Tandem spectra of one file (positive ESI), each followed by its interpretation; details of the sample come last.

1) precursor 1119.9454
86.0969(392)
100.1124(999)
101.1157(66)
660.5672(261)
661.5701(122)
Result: By mass alone: 100.1124 C6H14N+, 86.0969 C5H12N+. RT 13.0 min.

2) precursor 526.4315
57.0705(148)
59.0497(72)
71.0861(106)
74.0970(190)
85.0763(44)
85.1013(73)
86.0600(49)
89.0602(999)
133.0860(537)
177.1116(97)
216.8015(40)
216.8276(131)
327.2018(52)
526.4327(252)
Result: [M+NH4]+ of C27H56O8; a weak lead is CCCCCCCCCCCCCOCCOCCOCCOCCOCCOCCOCCO or something close to it. Confidence 0.52. RT 13.1 min.
Assigned peaks: 526.4327 C27H60NO8+ precursor | 327.2018 C14H31O8+ | 85.1013 C6H13+ | 71.0861 C5H11+ | 59.0497 C3H7O+ | 57.0705 C4H9+
Candidates for C27H56O8 [M+NH4]+, with the chance of each: 0.39 CCCCCCCCCCCCCOCCOCCOCCOCCOCCOCCOCCO | 0.04 CC(C)CCCCCCCCCCOCCOCCOCCOCCOCCOCCOCCO | 0.57 none of these

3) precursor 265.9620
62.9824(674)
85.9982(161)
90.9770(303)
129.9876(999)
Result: Likely inorganic or metal-containing ion. Confidence 0.80. RT 13.0 min.

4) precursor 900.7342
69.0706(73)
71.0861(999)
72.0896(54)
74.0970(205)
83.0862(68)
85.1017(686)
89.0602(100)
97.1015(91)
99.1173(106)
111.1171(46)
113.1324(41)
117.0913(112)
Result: Tentative composition C48H102NO13+. Confidence 0.51. RT 13.0 min.
Assigned peaks: 117.0913 C6H13O2+ | 113.1324 C8H17+ | 111.1171 C8H15+ | 99.1173 C7H15+ | 97.1015 C7H13+ | 85.1017 C6H13+ | 83.0862 C6H11+ | 71.0861 C5H11+ | 69.0706 C5H9+

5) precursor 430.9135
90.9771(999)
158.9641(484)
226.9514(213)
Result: Reads as salt cluster ion (C6H6O12Na7+). Confidence 0.84. RT 13.0 min.

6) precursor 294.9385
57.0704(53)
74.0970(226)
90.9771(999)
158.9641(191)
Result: Likely inorganic or metal-containing ion. Confidence 0.80. RT 13.0 min.

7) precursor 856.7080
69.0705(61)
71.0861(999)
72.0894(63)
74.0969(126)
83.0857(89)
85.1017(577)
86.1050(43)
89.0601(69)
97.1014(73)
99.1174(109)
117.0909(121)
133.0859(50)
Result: By mass alone: 117.0909 C6H13O2+, 99.1174 C7H15+, 97.1014 C7H13+, 89.0601 C4H9O2+, 85.1017 C6H13+, 83.0857 C6H11+, 74.0969 C4H12N+. RT 13.1 min.

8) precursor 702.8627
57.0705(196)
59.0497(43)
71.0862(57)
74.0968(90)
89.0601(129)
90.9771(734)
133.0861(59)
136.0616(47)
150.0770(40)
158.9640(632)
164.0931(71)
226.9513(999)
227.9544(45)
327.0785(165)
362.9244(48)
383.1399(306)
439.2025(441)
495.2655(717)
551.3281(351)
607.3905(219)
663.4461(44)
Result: By mass alone: 164.0931 C7H10N5+, 89.0601 C4H9O2+, 74.0968 C4H12N+. RT 13.0 min.

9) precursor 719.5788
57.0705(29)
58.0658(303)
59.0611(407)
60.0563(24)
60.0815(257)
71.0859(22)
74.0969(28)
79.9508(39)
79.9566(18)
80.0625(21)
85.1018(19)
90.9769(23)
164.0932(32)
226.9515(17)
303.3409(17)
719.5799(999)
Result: By mass alone: 164.0932 C7H10N5+, 74.0969 C4H12N+, 71.0859 C5H11+. RT 13.0 min.

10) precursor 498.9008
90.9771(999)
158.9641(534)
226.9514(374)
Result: Reads as salt cluster ion (C7H3O10F6Na6+). Confidence 0.96. RT 13.1 min.

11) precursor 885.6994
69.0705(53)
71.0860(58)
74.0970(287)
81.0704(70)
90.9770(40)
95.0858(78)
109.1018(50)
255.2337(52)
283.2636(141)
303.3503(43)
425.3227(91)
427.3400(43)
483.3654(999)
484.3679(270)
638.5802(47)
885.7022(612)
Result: By mass alone: 95.0858 C7H11+, 81.0704 C6H9+, 71.0860 C5H11+. RT 13.0 min.

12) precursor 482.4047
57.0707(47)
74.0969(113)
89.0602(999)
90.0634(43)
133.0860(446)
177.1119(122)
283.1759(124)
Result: Likely formula C25H52O7 ([M+NH4]+, ion C25H56NO7+). Confidence 0.90. RT 13.0 min.
Assigned peaks: 283.1759 C12H27O7+ | 57.0707 C4H9+
Candidates for C25H52O7 [M+NH4]+, with the chance of each: 0.28 CCCCCCCCCCCCCOCCOCCOCCOCCOCCOCCO | 0.06 CCCCCCCCCCCC(C)OCCOCCOCCOCCOCCOCCO (in silico) | 0.66 none of these

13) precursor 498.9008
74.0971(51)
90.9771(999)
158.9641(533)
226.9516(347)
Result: Reads as salt cluster ion (C7H3O10F6Na6+). Confidence 0.96. RT 13.0 min.

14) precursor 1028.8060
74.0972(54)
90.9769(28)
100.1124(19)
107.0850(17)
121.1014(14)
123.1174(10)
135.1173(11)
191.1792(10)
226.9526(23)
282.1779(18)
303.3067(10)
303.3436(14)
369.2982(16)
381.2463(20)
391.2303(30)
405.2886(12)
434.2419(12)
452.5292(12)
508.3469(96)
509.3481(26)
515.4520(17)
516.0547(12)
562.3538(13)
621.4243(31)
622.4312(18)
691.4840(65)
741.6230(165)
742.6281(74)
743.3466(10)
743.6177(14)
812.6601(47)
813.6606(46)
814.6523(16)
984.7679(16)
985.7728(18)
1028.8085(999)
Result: By mass alone: 100.1124 C6H14N+. RT 13.1 min.

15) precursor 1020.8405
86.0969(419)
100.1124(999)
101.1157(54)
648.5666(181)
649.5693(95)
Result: By mass alone: 100.1124 C6H14N+, 86.0969 C5H12N+. RT 13.1 min.

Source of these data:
Source given for the study: environmental samples
Acquired on: Q Exactive HF
Preparation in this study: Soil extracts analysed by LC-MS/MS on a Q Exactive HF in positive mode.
Study design: Non-targeted LC-MS/MS profiling of the soil metabolome from a forest, sampled. The runs are soil samples with blanks and pooled QC; no treatment groups are defined.
Sample: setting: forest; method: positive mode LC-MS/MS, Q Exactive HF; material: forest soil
Data set: Tuebingen Forest Soil Meta-Metabolome
Tags: Soil, Meta-Metabolome
Repository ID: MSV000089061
